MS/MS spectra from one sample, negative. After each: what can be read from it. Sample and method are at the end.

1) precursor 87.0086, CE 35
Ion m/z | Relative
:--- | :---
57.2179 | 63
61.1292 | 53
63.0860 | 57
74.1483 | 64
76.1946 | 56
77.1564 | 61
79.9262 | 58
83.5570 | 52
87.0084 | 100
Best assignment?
Ion formula C3H3O3-; adduct and structure open. Possibly formed in the source. Some main peaks are unassigned, so the spectrum may be mixed. tR 5.7 min.

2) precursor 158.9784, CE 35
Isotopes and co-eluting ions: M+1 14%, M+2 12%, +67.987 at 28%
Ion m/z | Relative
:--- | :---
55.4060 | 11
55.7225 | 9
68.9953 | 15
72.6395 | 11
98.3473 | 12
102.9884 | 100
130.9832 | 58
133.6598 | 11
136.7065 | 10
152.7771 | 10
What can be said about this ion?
Likely magnesium adduct ion: MgC3H3O6-. This scan alone may not settle the call. tR 5.7 min.

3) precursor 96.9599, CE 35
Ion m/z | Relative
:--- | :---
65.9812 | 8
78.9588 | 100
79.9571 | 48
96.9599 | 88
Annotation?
Reads as inorganic or metal-containing ion. This scan alone may not settle the call. The spectrum may be mixed. tR 5.8 min.

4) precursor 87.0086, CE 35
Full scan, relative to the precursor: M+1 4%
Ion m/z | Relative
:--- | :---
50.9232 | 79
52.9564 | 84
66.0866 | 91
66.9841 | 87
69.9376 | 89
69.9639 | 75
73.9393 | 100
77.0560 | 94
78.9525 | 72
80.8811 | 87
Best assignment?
Reads as inorganic or metal-containing ion. tR 5.8 min.

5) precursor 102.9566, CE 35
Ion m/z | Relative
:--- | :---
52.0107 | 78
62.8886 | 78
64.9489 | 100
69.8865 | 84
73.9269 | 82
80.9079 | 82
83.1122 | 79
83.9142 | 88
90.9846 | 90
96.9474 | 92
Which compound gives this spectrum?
Reads as inorganic or metal-containing ion. tR 5.8 min.

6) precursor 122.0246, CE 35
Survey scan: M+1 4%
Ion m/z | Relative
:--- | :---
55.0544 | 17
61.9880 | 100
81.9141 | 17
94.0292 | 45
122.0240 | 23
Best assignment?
Best ion formula, uncertain: C6H4NO2-. This scan alone may not settle the call. Some main peaks are unassigned, so the spectrum may be mixed. tR 5.8 min.

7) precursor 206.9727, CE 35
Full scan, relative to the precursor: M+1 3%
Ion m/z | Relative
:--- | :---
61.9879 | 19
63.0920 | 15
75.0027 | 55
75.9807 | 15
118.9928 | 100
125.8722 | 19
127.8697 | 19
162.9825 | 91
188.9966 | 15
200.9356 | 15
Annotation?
Reads as inorganic or metal-containing ion. tR 5.8 min.

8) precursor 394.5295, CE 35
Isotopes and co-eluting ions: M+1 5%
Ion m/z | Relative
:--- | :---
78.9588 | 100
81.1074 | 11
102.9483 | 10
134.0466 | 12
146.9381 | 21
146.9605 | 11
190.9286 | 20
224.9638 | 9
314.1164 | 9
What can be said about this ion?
Reads as inorganic or metal-containing ion. tR 5.8 min.

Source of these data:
Organism: Vibrio cholerae
Instrument: Thermo Fusion Orbitrap
Method: rp neg
Material: bacterial cells
Strain: N16961 background
Run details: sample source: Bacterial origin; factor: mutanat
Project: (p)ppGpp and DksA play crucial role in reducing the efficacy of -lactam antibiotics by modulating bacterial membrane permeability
